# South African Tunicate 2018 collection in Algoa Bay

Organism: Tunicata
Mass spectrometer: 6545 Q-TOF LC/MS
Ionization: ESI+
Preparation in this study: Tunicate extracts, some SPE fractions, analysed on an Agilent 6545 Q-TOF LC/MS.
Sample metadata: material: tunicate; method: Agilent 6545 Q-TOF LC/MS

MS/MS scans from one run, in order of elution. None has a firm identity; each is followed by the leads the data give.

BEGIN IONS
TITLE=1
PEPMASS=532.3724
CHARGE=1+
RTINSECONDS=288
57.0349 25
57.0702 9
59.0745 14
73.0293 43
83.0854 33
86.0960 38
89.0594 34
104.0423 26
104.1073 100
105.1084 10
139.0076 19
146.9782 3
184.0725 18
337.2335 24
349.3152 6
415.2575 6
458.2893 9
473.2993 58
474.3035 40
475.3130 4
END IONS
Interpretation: Tentatively the lipid LPC O-18:0 (C26H56NO6P, [M+Na]+).
Assigned peaks: 57.0702 C4H9+; 73.0293 C3H5O2+; 83.0854 C6H11+; 86.0960 C5H12N+; 104.1073 C5H14NO+; 415.2575 C20H41NaO5P+; 473.2993 C23H47NaO6P+ loss of C3H9N; 475.3130 C23H49NaO6P+ loss of C3H7N

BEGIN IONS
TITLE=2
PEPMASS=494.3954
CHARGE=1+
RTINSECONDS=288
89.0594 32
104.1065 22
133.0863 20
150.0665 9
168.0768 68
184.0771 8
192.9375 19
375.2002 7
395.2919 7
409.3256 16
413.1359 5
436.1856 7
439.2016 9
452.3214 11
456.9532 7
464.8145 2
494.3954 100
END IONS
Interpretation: Tentative composition C26H57NO5P+. A better scan would help confirm this.

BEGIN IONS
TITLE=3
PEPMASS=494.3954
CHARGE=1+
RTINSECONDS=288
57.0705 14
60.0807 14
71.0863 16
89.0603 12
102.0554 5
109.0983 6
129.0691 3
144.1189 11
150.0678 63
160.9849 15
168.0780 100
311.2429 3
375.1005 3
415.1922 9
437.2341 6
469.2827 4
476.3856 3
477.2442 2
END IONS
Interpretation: Tentative composition C26H57NO5P+. A better scan would help confirm this.
Assigned peaks: 57.0705 C4H9+; 60.0807 C3H10N+; 71.0863 C5H11+; 102.0554 C4H8NO2+; 168.0780 C5H15NO3P+

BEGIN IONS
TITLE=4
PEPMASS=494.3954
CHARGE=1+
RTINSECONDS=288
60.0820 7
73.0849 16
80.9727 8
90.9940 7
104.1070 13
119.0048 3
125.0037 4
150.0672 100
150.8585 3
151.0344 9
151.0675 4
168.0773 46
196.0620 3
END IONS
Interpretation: Tentative composition C26H57NO5P+.
Assigned peaks: 80.9727 H2O3P+; 104.1070 C5H14NO+; 168.0773 C5H15NO3P+
Structure candidates for C26H57NO5P [M]+, most likely first: CCCCCCCCCCCCCCCCCCOCC(O)COP(=O)(O)CC[N+](C)(C)C: 0.08; CCCCCCCCCCCCCCCCOCC(COP(=O)(O)CC[N+](C)(C)C)OCC (in silico): 0.05; none of these: 0.87

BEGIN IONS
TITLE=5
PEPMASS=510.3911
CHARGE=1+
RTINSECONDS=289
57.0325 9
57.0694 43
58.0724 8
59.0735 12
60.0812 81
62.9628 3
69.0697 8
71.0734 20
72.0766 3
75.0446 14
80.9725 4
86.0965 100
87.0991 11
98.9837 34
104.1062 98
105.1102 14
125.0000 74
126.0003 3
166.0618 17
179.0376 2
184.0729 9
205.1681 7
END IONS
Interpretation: C26H57NO6P+; most likely C26H56NO6P as [M+H]+. No structure assigned. Likely class: Glycerophospholipids.
Assigned peaks: 57.0325 C3H5O+; 57.0694 C4H9+; 60.0812 C3H10N+; 69.0697 C5H9+; 75.0446 C3H7O2+; 86.0965 C5H12N+; 98.9837 H4O4P+; 104.1062 C5H14NO+; 125.0000 C2H6O4P+; 166.0618 C5H13NO3P+; 184.0729 C5H15NO4P+

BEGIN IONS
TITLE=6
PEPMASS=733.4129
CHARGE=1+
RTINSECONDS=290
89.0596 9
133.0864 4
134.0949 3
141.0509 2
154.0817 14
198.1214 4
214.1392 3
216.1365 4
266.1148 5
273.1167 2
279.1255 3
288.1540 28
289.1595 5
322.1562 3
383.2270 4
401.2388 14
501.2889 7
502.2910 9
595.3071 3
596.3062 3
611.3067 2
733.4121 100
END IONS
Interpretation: Low-mass fragments fit 133.0864 C6H13O3+, 89.0596 C4H9O2+. Commonly read as 89.0596 (polyethylene glycol unit), though other structures fit. No confident formula. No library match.

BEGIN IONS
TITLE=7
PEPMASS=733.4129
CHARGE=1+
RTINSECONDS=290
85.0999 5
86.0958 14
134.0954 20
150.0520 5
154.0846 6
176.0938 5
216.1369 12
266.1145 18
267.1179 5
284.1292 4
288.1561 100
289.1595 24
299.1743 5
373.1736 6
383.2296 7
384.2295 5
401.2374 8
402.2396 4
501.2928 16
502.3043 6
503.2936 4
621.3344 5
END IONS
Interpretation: Low-mass fragments fit 134.0954 C9H12N+, 86.0958 C5H12N+. No confident formula. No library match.

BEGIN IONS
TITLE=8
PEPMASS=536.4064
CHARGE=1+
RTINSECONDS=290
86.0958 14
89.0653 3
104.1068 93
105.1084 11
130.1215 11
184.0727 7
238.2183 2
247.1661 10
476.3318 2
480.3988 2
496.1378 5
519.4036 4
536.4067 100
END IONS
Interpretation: C28H59NO6P+; most likely C28H58NO6P as [M+H]+. No structure assigned. A better scan would help confirm this.
Assigned peaks: 86.0958 C5H12N+; 104.1068 C5H14NO+; 184.0727 C5H15NO4P+; 536.4067 C28H59NO6P+ precursor
Structure candidates for C28H58NO6P [M+H]+, most likely first: CCCCCCCCCCCCCCCCCCOCC(CP(=O)([O-])OCC[N+](C)(C)C)OC(C)=O: 0.05; CCCCCCCCCCCCC=CCCCCCOCC(COP(=O)([O-])OCC[N+](C)(C)C)OC: 0.05; none of these: 0.90

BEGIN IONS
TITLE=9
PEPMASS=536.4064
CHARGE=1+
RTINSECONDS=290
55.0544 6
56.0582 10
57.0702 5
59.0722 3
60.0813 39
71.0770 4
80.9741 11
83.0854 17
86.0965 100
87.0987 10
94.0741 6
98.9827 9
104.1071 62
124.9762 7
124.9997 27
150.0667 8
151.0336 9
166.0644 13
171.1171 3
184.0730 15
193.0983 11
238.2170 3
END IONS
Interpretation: C28H59NO6P+; most likely C28H58NO6P as [M+H]+. No structure assigned.
Assigned peaks: 55.0544 C4H7+; 57.0702 C4H9+; 60.0813 C3H10N+; 80.9741 H2O3P+; 83.0854 C6H11+; 86.0965 C5H12N+; 104.1071 C5H14NO+; 124.9997 C2H6O4P+; 184.0730 C5H15NO4P+; 193.0983 C8H18O3P+
Structure candidates for C28H58NO6P [M+H]+, most likely first: CCCCCCCCCCCCCCCCCCOCC(CP(=O)([O-])OCC[N+](C)(C)C)OC(C)=O: 0.06; CCCCCCCCCCCCC=CCCCCCOCC(COP(=O)([O-])OCC[N+](C)(C)C)OC: 0.05; none of these: 0.89

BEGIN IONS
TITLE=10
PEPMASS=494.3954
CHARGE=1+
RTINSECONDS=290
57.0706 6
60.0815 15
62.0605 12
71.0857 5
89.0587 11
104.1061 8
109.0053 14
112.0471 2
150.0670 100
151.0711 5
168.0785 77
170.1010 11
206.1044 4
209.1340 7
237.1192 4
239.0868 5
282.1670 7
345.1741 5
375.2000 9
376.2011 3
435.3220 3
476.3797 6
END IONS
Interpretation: Tentative composition C26H57NO5P+.
Assigned peaks: 57.0706 C4H9+; 60.0815 C3H10N+; 62.0605 C2H8NO+; 71.0857 C5H11+; 104.1061 C5H14NO+; 109.0053 C2H6O3P+; 168.0785 C5H15NO3P+
Structure candidates for C26H57NO5P [M]+, most likely first: CCCCCCCCCCCCCCCCCCOCC(O)COP(=O)(O)CC[N+](C)(C)C: 0.08; CCCCCCCCCCCCCCCCOCC(COP(=O)(O)CC[N+](C)(C)C)OCC (in silico): 0.05; none of these: 0.87

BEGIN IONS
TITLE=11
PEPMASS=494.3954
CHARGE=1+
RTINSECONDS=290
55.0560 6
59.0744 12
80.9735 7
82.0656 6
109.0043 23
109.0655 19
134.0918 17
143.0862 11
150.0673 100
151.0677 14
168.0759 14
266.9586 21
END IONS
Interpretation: Tentative composition C26H57NO5P+.
Assigned peaks: 80.9735 H2O3P+; 82.0656 C5H8N+; 109.0043 C2H6O3P+; 109.0655 C7H9O+; 143.0862 C11H11+
Structure candidates for C26H57NO5P [M]+, most likely first: CCCCCCCCCCCCCCCCCCOCC(O)COP(=O)(O)CC[N+](C)(C)C: 0.08; CCCCCCCCCCCCCCCCOCC(COP(=O)(O)CC[N+](C)(C)C)OCC (in silico): 0.05; none of these: 0.87

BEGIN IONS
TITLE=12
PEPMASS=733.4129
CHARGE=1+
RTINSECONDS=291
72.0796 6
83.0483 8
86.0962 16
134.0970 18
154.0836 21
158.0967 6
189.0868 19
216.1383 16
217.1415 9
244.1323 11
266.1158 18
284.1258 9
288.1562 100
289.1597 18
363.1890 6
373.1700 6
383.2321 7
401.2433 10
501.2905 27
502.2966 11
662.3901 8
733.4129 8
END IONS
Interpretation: Low-mass fragments fit 158.0967 C11H12N+, 134.0970 C9H12N+, 86.0962 C5H12N+. No confident formula. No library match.

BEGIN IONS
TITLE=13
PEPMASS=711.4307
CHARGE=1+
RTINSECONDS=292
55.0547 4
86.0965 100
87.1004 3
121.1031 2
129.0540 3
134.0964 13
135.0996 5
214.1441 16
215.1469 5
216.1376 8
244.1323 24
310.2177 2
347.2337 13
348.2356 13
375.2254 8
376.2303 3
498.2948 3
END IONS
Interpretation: Low-mass fragments fit 134.0964 C9H12N+, 86.0965 C5H12N+. Commonly read as 86.0965 (leucine or isoleucine immonium), though other structures fit. No confident formula. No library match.

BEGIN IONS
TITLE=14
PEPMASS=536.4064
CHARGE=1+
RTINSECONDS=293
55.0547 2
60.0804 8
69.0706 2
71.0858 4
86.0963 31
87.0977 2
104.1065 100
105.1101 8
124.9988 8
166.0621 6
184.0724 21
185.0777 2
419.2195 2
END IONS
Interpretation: Probably LPC O-20:1, C28H58NO6P, as [M+H]+.
Assigned peaks: 60.0804 C3H10N+; 86.0963 C5H12N+; 104.1065 C5H14NO+; 124.9988 C2H6O4P+; 166.0621 C5H13NO3P+; 184.0724 C5H15NO4P+

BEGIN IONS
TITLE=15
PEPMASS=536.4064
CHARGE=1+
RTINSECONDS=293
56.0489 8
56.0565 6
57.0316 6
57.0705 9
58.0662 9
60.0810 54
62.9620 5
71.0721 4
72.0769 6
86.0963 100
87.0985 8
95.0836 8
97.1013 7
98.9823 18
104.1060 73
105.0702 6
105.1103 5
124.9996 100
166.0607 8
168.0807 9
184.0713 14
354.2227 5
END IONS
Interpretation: C28H59NO6P+; most likely C28H58NO6P as [M+H]+. No structure assigned. Likely class: Glycerophospholipids.
Assigned peaks: 56.0489 C3H6N+; 57.0705 C4H9+; 60.0810 C3H10N+; 86.0963 C5H12N+; 97.1013 C7H13+; 104.1060 C5H14NO+; 105.0702 C8H9+; 124.9996 C2H6O4P+; 168.0807 C12H10N+
Structure candidates for C28H58NO6P [M+H]+, most likely first: CCCCCCCCCCCCCCCCCCOCC(CP(=O)([O-])OCC[N+](C)(C)C)OC(C)=O: 0.06; CCCCCCCCCCCCC=CCCCCCOCC(COP(=O)([O-])OCC[N+](C)(C)C)OC: 0.05; none of these: 0.89

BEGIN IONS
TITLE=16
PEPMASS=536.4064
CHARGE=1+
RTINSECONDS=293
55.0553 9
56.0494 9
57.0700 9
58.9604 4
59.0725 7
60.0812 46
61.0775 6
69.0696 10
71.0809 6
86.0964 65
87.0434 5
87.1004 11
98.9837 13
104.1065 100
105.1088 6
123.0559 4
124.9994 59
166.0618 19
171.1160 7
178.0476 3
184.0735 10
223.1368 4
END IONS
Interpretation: C28H59NO6P+; most likely C28H58NO6P as [M+H]+. No structure assigned. Likely class: Glycerophospholipids.
Assigned peaks: 56.0494 C3H6N+; 57.0700 C4H9+; 60.0812 C3H10N+; 69.0696 C5H9+; 86.0964 C5H12N+; 87.0434 C4H7O2+; 98.9837 H4O4P+; 104.1065 C5H14NO+; 124.9994 C2H6O4P+; 166.0618 C5H13NO3P+; 171.1160 C13H15+; 184.0735 C5H15NO4P+
Structure candidates for C28H58NO6P [M+H]+, most likely first: CCCCCCCCCCCCCCCCCCOCC(CP(=O)([O-])OCC[N+](C)(C)C)OC(C)=O: 0.06; CCCCCCCCCCCCC=CCCCCCOCC(COP(=O)([O-])OCC[N+](C)(C)C)OC: 0.05; none of these: 0.89

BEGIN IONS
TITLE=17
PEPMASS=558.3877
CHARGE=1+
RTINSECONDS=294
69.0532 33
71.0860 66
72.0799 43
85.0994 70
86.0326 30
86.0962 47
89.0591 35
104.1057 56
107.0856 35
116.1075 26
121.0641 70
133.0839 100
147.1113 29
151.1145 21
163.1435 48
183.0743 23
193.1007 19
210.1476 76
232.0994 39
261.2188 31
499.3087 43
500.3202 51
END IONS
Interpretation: Ion formula C28H58NNaO6P+; adduct and structure open. Likely class: Glycerophospholipids. A better scan would help confirm this.
Assigned peaks: 71.0860 C5H11+; 72.0799 C4H10N+; 86.0962 C5H12N+; 107.0856 C8H11+; 116.1075 C6H14NO+; 121.0641 C8H9O+; 193.1007 C15H13+; 210.1476 C12H20NO2+; 261.2188 C16H30NaO+

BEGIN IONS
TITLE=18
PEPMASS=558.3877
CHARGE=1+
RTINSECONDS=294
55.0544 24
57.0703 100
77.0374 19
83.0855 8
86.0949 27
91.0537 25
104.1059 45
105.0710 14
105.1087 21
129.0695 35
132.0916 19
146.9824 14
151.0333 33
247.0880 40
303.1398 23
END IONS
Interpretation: Probably LPC O-20:1, C28H58NO6P, as [M+Na]+. This ion alone may not settle the call.
Assigned peaks: 55.0544 C4H7+; 57.0703 C4H9+; 83.0855 C6H11+; 91.0537 C7H7+; 129.0695 C10H9+; 146.9824 C2H5NaO4P+

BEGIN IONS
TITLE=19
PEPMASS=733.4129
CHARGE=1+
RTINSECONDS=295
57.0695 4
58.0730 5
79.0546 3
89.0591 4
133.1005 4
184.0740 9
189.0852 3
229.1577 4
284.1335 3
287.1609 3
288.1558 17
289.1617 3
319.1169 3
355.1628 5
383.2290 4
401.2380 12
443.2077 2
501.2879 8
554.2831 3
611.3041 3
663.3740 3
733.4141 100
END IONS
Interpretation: Low-mass fragments fit 133.1005 C10H13+, 89.0591 C4H9O2+, 79.0546 C6H7+, 57.0695 C4H9+. Commonly read as 89.0591 (polyethylene glycol unit), though other structures fit. No confident formula. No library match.

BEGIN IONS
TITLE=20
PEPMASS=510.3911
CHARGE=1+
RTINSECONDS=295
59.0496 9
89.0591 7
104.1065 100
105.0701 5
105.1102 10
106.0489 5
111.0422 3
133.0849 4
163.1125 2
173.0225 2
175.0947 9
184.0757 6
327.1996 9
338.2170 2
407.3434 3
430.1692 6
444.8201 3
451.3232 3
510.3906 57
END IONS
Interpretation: Probably LPC O-18:0, C26H56NO6P, as [M+H]+.
Assigned peaks: 59.0496 C3H7O+; 104.1065 C5H14NO+; 105.0701 C8H9+; 106.0489 C3H8NO3+; 510.3906 C26H57NO6P+ precursor

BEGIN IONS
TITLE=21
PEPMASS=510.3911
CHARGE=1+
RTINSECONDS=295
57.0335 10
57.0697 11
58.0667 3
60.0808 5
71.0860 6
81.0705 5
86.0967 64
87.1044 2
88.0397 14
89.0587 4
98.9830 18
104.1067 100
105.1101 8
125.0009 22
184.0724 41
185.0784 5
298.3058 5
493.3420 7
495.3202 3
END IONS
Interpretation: C26H57NO6P+; most likely C26H56NO6P as [M+H]+. No structure assigned. Likely class: Glycerophospholipids.
Assigned peaks: 57.0335 C3H5O+; 57.0697 C4H9+; 60.0808 C3H10N+; 71.0860 C5H11+; 81.0705 C6H9+; 86.0967 C5H12N+; 88.0397 C3H6NO2+; 104.1067 C5H14NO+; 184.0724 C5H15NO4P+

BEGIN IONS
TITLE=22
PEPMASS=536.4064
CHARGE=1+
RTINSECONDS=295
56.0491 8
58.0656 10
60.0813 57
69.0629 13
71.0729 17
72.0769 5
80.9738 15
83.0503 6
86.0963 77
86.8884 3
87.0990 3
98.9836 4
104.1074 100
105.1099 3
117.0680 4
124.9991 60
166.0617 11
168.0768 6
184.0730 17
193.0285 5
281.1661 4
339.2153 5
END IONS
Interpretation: C28H59NO6P+; most likely C28H58NO6P as [M+H]+. No structure assigned. Likely class: Glycerophospholipids.
Assigned peaks: 56.0491 C3H6N+; 58.0656 C3H8N+; 60.0813 C3H10N+; 80.9738 H2O3P+; 86.0963 C5H12N+; 104.1074 C5H14NO+; 124.9991 C2H6O4P+; 166.0617 C5H13NO3P+; 184.0730 C5H15NO4P+
Structure candidates for C28H58NO6P [M+H]+, most likely first: CCCCCCCCCCCCCCCCCCOCC(CP(=O)([O-])OCC[N+](C)(C)C)OC(C)=O: 0.06; CCCCCCCCCCCCC=CCCCCCOCC(COP(=O)([O-])OCC[N+](C)(C)C)OC: 0.05; none of these: 0.89
